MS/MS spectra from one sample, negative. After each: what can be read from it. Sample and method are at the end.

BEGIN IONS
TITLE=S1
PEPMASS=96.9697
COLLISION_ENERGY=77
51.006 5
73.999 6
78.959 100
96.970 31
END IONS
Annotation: Tentative composition CH2ClO3-. This scan alone may not settle the call. RT = 14.9 min.
Structure candidates for CH3ClO3 [M-H]-, most likely first: chloromethanetriol, OC(O)(O)Cl 0.21 | not listed 0.79
Annotated peaks: 96.970 CH2ClO3- precursor | 78.959 CClO2- loss of H2O

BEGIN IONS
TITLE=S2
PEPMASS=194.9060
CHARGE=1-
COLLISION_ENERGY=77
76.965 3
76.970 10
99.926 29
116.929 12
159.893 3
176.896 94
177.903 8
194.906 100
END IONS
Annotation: Likely inorganic or metal-containing ion. RT = 14.9 min

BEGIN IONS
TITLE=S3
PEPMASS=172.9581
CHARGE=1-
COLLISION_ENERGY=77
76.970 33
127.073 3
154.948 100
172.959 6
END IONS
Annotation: Tentative composition C2H5O5S2-. This scan alone may not settle the call. RT = 15.0 min.
Annotated peaks: 172.959 C2H5O5S2- precursor | 154.948 C2H3O4S2- loss of H2O | 76.970 CHO2S- loss of CH4O3S

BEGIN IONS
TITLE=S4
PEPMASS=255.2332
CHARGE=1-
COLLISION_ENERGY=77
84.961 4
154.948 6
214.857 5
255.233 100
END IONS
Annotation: Tentative composition C16H31O2-. RT = 15.0 min

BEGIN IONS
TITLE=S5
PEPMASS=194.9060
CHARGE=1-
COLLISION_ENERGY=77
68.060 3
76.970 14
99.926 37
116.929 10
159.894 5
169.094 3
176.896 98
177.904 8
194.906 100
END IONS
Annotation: Likely inorganic or metal-containing ion. RT = 15.0 min

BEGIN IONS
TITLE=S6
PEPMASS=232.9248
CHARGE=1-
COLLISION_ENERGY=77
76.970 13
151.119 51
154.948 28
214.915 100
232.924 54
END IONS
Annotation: Likely inorganic or metal-containing ion. RT = 14.9 min

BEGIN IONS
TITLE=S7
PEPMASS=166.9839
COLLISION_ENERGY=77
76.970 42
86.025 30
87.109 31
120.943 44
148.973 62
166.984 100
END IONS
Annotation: Likely inorganic or metal-containing ion. RT = 14.9 min

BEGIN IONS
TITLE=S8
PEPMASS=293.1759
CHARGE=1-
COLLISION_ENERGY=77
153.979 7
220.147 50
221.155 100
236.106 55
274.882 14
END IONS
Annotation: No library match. Formula candidates: C17H25O4- (score 0.86, explains 79%). The first would be C15H22O2 as [M+CH3COO]-. RT = 14.9 min

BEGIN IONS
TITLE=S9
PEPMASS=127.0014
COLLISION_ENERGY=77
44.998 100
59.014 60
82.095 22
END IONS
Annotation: Probably not a sample metabolite as such: salt cluster ion, C3H4O4Na-. This scan alone may not settle the call. RT = 15.0 min

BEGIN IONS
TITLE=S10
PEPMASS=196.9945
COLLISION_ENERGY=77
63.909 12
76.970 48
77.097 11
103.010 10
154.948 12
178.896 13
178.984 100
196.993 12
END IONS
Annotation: Likely inorganic or metal-containing ion. RT = 15.0 min

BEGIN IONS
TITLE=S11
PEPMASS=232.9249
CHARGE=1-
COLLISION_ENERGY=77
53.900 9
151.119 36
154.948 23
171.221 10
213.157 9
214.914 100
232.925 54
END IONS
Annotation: Likely inorganic or metal-containing ion. RT = 15.0 min

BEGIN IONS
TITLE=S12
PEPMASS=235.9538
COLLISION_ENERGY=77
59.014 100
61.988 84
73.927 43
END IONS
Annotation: Likely inorganic or metal-containing ion. This scan alone may not settle the call. RT = 15.0 min

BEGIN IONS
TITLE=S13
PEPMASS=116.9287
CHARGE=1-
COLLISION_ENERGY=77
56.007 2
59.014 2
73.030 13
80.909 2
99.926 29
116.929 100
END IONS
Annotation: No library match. No formula scored well. RT = 15.0 min

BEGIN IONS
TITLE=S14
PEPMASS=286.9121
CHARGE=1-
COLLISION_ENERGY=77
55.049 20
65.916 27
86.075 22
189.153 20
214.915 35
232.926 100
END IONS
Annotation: Likely inorganic or metal-containing ion. RT = 15.0 min

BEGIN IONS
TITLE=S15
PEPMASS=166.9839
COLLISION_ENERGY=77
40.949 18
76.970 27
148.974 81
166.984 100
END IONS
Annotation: Tentative composition C4H7O3S2-. This scan alone may not settle the call. RT = 15.0 min.
Annotated peaks: 166.984 C4H7O3S2- precursor | 148.974 C4H5O2S2- loss of H2O | 76.970 CHO2S- loss of C3H6OS

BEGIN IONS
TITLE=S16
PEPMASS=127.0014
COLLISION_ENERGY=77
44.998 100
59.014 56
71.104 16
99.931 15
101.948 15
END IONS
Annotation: Probably not a sample metabolite as such: salt cluster ion, C3H4O4Na-. RT = 14.9 min

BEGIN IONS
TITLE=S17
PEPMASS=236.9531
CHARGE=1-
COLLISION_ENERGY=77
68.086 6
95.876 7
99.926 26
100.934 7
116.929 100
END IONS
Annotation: Likely inorganic or metal-containing ion. This scan alone may not settle the call. RT = 15.0 min

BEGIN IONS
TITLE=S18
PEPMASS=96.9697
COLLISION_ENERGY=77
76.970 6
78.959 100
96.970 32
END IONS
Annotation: Tentative composition CH2ClO3-. This scan alone may not settle the call. RT = 15.0 min.
Structure candidates for CH3ClO3 [M-H]-, most likely first: chloromethanetriol, OC(O)(O)Cl 0.22 | not listed 0.78
Annotated peaks: 96.970 CH2ClO3- precursor | 78.959 CClO2- loss of H2O

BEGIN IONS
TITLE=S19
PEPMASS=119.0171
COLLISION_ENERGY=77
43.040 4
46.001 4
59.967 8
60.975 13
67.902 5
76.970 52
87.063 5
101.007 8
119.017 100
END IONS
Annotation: Tentative composition C4H7O2S-. Class: Sulfonyls. RT = 15.0 min.
Annotated peaks: 119.017 C4H7O2S- precursor | 101.007 C4H5OS- loss of H2O | 76.970 CHO2S- loss of C3H6 | 60.975 CHOS- loss of C3H6O

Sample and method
Organism or sample type: Escherichia coli
Instrument: Thermo Orbitrap Exploris 240
Strain: clinical isolate
Material: bacterial cell pellet
Time: 0 h
Dose: 4x MIC
Project: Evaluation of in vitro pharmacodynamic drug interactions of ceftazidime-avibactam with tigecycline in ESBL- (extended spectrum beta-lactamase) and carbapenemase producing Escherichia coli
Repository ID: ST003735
